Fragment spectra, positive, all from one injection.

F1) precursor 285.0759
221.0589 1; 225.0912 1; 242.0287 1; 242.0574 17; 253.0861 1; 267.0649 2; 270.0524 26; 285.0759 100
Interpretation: Ion formula C16H13O5+; adduct and structure open. RT = 571 s

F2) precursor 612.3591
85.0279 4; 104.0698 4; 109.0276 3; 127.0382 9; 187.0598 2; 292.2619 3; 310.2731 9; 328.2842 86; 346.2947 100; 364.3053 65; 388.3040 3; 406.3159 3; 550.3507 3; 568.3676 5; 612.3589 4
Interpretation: C28H54NO13+; most likely C28H53NO13 as [M+H]+. No structure assigned. (p = 0.86). RT = 591 s.
Annotated peaks: 104.0698 = C4H10NO2+; 127.0382 = C6H7O3+; 310.2731 = C19H36NO2+; 328.2842 = C19H38NO3+; 346.2947 = C19H40NO4+; 364.3053 = C19H42NO5+; 568.3676 = C27H54NO11+; 612.3589 = C28H54NO13+ precursor

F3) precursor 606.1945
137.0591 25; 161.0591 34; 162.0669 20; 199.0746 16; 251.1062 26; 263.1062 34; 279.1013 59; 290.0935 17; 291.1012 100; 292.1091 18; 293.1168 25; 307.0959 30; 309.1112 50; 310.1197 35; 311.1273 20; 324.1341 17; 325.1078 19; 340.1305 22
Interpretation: Candidate ion formulas, none certain: C30H33NNaO11+, score 0.17. Small ions: 137.0591 C8H9O2+. RT = 593 s

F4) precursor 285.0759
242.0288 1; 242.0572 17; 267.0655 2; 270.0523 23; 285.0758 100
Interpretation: Ion formula C16H13O5+; adduct and structure open. RT = 577 s

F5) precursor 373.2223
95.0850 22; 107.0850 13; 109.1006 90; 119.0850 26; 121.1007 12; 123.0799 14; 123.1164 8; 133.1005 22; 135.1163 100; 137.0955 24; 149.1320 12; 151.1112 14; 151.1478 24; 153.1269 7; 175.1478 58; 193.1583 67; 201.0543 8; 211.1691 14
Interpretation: C19H33O7+; most likely C19H32O7 as [M+H]+. No structure assigned. Class: Fatty Acyls. (p = 0.97). RT = 546 s.
Annotated peaks: 95.0850 = C7H11+; 107.0850 = C8H11+; 109.1006 = C8H13+; 119.0850 = C9H11+; 121.1007 = C9H13+; 123.0799 = C8H11O+; 123.1164 = C9H15+; 133.1005 = C10H13+; 135.1163 = C10H15+; 137.0955 = C9H13O+; 149.1320 = C11H17+; 151.1112 = C10H15O+; 151.1478 = C11H19+; 153.1269 = C10H17O+; 175.1478 = C13H19+; 193.1583 = C13H21O+; 201.0543 = C12H9O3+; 211.1691 = C13H23O2+
Possible structures for C19H32O7 [M+H]+ (probability): CC1=CC(=O)CC(C)(C)C1CCC(C)OC1OC(CO)C(O)C(O)C1O: 12%; none of these: 88%

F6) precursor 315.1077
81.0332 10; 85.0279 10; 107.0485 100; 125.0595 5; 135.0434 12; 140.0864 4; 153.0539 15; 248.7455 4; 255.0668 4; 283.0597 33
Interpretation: C14H19O8+; most likely C14H18O8 as [M+H]+. No structure assigned. (p = 0.72). RT = 546 s.
Annotated peaks: 81.0332 = C5H5O+; 85.0279 = C4H5O2+; 107.0485 = C7H7O+; 125.0595 = C7H9O2+; 135.0434 = C8H7O2+; 153.0539 = C8H9O3+

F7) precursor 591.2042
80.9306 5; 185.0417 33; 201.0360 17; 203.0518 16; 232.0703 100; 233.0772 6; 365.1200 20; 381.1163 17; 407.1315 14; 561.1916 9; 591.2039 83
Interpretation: C27H36NaO13+; most likely C27H36O13 as [M+Na]+. No structure assigned. (p = 0.96). RT = 535 s.
Annotated peaks: 185.0417 = C6H10NaO5+; 201.0360 = C6H10NaO6+; 203.0518 = C6H12NaO6+; 232.0703 = C11H13NaO4+•; 233.0772 = C11H14NaO4+; 365.1200 = C16H22NaO8+; 381.1163 = C18H21O9+; 407.1315 = C20H23O9+; 561.1916 = C26H34NaO12+; 591.2039 = C27H36NaO13+ precursor
Possible structures for C27H36O13 [M+Na]+ (probability): Guaiacylglycerol beta-sinapyl ether 7-O-glucoside, COc1cc(C(OC2OC(CO)C(O)C(O)C2O)C(CO)Oc2c(OC)cc(C=CCO)cc2OC)ccc1O: 11%; COc1cc(C(O)C(COC2OC(CO)C(O)C(O)C2O)Oc2c(OC)cc(C=CCO)cc2OC)ccc1O: 7%; Citrusin B, COc1cc(C(O)C(CO)Oc2c(OC)cc(C=CCO)cc2OC)ccc1OC1OC(CO)C(O)C(O)C1O: 6%; none of these: 76%

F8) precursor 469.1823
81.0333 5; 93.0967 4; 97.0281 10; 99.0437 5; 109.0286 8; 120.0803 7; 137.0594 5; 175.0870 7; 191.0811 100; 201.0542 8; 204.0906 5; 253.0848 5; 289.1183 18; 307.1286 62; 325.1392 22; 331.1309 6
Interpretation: Ion formula probably C21H29N2O10+. RT = 552 s

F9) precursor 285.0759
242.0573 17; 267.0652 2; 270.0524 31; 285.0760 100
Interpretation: Ion formula C16H13O5+; adduct and structure open. RT = 564 s

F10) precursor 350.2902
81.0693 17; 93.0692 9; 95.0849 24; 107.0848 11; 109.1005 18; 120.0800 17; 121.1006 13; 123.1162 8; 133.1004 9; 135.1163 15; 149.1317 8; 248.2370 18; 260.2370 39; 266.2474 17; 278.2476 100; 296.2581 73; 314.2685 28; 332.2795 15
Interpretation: C18H40NO5+; most likely C18H39NO5 as [M+H]+. No structure assigned. (p = 0.85). RT = 554 s.
Annotated peaks: 81.0693 = C6H9+; 93.0692 = C7H9+; 95.0849 = C7H11+; 107.0848 = C8H11+; 109.1005 = C8H13+; 120.0800 = C8H10N+; 121.1006 = C9H13+; 123.1162 = C9H15+; 133.1004 = C10H13+; 135.1163 = C10H15+; 149.1317 = C11H17+; 248.2370 = C17H30N+; 260.2370 = C18H30N+; 266.2474 = C17H32NO+; 278.2476 = C18H32NO+; 296.2581 = C18H34NO2+; 314.2685 = C18H36NO3+

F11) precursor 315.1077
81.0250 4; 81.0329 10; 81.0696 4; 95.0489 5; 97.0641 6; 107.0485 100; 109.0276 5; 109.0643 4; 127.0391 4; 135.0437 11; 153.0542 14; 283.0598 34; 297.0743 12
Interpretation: C14H19O8+; most likely C14H18O8 as [M+H]+. No structure assigned. (p = 0.71). RT = 562 s.
Annotated peaks: 81.0329 = C5H5O+; 81.0696 = C6H9+; 95.0489 = C6H7O+; 97.0641 = C6H9O+; 107.0485 = C7H7O+; 109.0276 = C6H5O2+; 135.0437 = C8H7O2+; 153.0542 = C8H9O3+

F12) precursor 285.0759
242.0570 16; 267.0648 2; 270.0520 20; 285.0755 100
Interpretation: Tentatively Acacetin, COc1ccc(-c2cc(=O)c3c(O)cc(O)cc3o2)cc1 or a related isomer (C16H12O5, [M+H]+). (p = 0.54). RT = 550 s.
Annotated peaks: 242.0570 = C14H10O4+•; 267.0648 = C16H11O4+; 270.0520 = C15H10O5+•; 285.0755 = C16H13O5+ precursor
Possible structures for C16H12O5 [M+H]+ (probability): Acacetin, COc1ccc(-c2cc(=O)c3c(O)cc(O)cc3o2)cc1: 21%; Genkwanin, COc1cc(O)c2c(=O)cc(-c3ccc(O)cc3)oc2c1: 8%; none of these: 71%

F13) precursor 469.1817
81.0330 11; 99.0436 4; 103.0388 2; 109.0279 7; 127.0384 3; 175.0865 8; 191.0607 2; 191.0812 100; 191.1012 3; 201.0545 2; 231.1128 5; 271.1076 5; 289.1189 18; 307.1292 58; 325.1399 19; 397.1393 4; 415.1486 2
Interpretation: Ion formula probably C21H29N2O10+. (p = 0.85). RT = 545 s.
Annotated peaks: 81.0330 = C5H5O+; 109.0279 = C6H5O2+; 175.0865 = C10H11N2O+; 191.0812 = C10H11N2O2+; 231.1128 = C13H15N2O2+

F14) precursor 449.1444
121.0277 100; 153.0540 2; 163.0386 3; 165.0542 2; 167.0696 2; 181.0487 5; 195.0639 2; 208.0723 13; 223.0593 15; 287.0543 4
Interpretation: C22H25O10+; most likely C22H24O10 as [M+H]+. No structure assigned. (p = 0.70). RT = 562 s.
Annotated peaks: 121.0277 = C7H5O2+; 181.0487 = C9H9O4+; 208.0723 = C11H12O4+•; 223.0593 = C11H11O5+; 287.0543 = C15H11O6+

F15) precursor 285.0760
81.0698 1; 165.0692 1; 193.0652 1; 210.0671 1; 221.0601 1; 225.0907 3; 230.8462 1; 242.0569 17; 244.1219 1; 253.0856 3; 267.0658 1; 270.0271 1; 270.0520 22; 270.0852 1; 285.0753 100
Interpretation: Tentatively Acacetin, COc1ccc(-c2cc(=O)c3c(O)cc(O)cc3o2)cc1 or a related isomer (C16H12O5, [M+H]+). (p = 0.52). RT = 595 s.
Annotated peaks: 242.0569 = C14H10O4+•; 270.0520 = C15H10O5+•; 285.0753 = C16H13O5+ precursor
Possible structures for C16H12O5 [M+H]+ (probability): Acacetin, COc1ccc(-c2cc(=O)c3c(O)cc(O)cc3o2)cc1: 20%; Genkwanin, COc1cc(O)c2c(=O)cc(-c3ccc(O)cc3)oc2c1: 8%; none of these: 72%

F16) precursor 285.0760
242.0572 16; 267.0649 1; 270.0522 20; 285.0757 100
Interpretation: Ion formula C16H13O5+; adduct and structure open. RT = 554 s

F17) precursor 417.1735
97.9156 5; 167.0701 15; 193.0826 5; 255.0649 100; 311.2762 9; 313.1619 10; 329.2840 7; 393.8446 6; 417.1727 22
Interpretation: Ion formula C17H30NaO10+; adduct and structure open. A better scan would help confirm this. Some main peaks are unassigned, so the spectrum may be mixed. RT = 539 s

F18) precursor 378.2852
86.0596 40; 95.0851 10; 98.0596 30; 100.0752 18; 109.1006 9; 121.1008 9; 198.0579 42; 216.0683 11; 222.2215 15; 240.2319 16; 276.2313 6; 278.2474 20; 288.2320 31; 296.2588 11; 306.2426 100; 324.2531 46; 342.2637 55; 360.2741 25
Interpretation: C19H40NO6+; most likely C19H39NO6 as [M+H]+. No structure assigned. RT = 538 s

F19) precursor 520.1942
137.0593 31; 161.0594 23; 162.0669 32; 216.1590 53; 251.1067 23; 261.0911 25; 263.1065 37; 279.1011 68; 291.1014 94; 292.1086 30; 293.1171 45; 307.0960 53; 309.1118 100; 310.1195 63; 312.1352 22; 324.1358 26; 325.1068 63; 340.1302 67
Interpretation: Precursor loses C6H12O6 to 340.1302. Small ions: 137.0593 C8H9O2+. RT = 571 s

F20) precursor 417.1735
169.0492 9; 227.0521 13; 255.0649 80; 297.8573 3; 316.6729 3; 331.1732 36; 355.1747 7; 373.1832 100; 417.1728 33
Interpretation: C17H30NaO10+; most likely C17H30O10 as [M+Na]+. No structure assigned. RT = 566 s

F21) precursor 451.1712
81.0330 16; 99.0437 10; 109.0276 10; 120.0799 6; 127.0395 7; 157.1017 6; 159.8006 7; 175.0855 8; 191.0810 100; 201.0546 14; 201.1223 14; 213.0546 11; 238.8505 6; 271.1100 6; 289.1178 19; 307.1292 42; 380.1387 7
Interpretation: Ion formula probably C21H27N2O9+. Another ion of the same compound would help confirm this. (p = 0.82). RT = 545 s.
Annotated peaks: 81.0330 = C5H5O+; 99.0437 = C5H7O2+; 109.0276 = C6H5O2+; 120.0799 = C8H10N+; 175.0855 = C10H11N2O+; 191.0810 = C10H11N2O2+; 201.0546 = C12H9O3+; 201.1223 = C9H17N2O3+; 213.0546 = C13H9O3+; 271.1100 = C20H15O+; 289.1178 = C15H17N2O4+

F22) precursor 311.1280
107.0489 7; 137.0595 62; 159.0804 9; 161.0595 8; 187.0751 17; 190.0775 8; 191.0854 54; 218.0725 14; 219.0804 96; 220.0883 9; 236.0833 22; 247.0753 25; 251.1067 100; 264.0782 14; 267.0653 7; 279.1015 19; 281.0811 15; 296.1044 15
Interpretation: Ion formula C19H19O4+; adduct and structure open. (p = 1.00). RT = 566 s.
Annotated peaks: 107.0489 = C7H7O+; 137.0595 = C8H9O2+; 159.0804 = C11H11O+; 161.0595 = C10H9O2+; 187.0751 = C12H11O2+; 191.0854 = C15H11+; 218.0725 = C16H10O+•; 219.0804 = C16H11O+; 247.0753 = C17H11O2+

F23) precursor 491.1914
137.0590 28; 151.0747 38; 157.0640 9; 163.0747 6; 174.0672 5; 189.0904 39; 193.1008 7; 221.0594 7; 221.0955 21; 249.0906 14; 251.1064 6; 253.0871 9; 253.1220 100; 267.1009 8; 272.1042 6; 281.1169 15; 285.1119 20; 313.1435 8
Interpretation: Ion formula probably C25H31O10+. (p = 0.78). RT = 571 s.
Annotated peaks: 137.0590 = C8H9O2+; 151.0747 = C9H11O2+; 157.0640 = C11H9O+; 163.0747 = C10H11O2+; 189.0904 = C12H13O2+; 193.1008 = C15H13+; 221.0594 = C15H9O2+; 221.0955 = C16H13O+; 249.0906 = C17H13O2+; 251.1064 = C17H15O2+; 253.1220 = C17H17O2+; 267.1009 = C17H15O3+; 281.1169 = C18H17O3+; 285.1119 = C17H17O4+

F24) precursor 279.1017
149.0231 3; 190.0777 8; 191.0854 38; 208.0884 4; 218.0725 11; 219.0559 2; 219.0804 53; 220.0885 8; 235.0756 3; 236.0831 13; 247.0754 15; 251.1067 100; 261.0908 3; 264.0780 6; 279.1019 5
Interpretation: Ion formula C18H15O3+; adduct and structure open. (p = 1.00). RT = 567 s.
Annotated peaks: 191.0854 = C15H11+; 218.0725 = C16H10O+•; 219.0804 = C16H11O+; 236.0831 = C16H12O2+•; 279.1019 = C18H15O3+ precursor

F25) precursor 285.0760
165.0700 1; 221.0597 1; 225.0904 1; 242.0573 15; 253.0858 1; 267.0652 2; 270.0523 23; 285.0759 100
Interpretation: Ion formula C16H13O5+; adduct and structure open. RT = 582 s

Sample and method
Organism or sample type: Sorghum bicolor
Mass spectrometer: Orbitrap Fusion
Sample metadata: method: HSS T3 reversed-phase LC, positive ESI, Orbitrap Fusion; strain: accession PI29; material: root
Data set: Sorghum Root Metabolomics
Tags: Sorghum, root, plant
